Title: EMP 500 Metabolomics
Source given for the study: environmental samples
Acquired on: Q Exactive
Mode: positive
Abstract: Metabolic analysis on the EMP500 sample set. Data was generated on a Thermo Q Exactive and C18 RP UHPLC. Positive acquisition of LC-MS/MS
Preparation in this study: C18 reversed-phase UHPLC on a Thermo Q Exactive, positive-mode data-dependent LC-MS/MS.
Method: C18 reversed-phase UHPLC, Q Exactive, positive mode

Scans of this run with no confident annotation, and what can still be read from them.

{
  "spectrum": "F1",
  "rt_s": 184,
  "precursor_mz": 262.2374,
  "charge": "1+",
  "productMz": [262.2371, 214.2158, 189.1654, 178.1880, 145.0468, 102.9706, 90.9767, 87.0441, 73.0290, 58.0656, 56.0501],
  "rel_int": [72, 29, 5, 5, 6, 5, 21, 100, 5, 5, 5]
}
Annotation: Ion formula probably C14H32NO3+. Estimated probability 0.75.
Chance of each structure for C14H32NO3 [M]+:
  CCCCCCCCCC[N+](CO)(CO)CCO (in silico): 8%
  CCCCCCCCCC[N+](O)(CCO)CCO (in silico): 5%
  other: 87%
Fragment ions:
  56.0501 C3H6N+
  58.0656 C3H8N+
  73.0290 C3H5O2+
  87.0441 C4H7O2+
  214.2158 C13H28NO+ loss of CH4O2
  262.2371 C14H32NO3+ (precursor)

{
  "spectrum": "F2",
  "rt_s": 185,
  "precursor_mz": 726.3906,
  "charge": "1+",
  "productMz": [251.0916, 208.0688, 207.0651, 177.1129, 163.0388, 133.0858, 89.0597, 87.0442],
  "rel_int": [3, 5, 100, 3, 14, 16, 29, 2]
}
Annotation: Ion formula probably C33H60NO16+. A better scan would help confirm this. Estimated probability 0.67.
Fragment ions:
  89.0597 C4H9O2+
  163.0388 C9H7O3+
  207.0651 C11H11O4+

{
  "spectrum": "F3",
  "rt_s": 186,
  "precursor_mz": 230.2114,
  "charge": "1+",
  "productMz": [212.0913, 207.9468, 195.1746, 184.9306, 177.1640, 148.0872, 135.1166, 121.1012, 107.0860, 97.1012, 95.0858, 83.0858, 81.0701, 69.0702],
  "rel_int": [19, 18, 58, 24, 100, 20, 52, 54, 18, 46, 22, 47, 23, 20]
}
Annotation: Ion C13H28NO2+, likely [M+NH4]+ of C13H24O2; structure open. Estimated probability 0.84.
Fragment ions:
  69.0702 C5H9+
  81.0701 C6H9+
  83.0858 C6H11+
  95.0858 C7H11+
  97.1012 C7H13+
  107.0860 C8H11+
  121.1012 C9H13+
  135.1166 C10H15+ loss of C3H13NO2
  177.1640 C13H21+ loss of 2 H2O + NH3
  195.1746 C13H23O+ loss of H2O + NH3
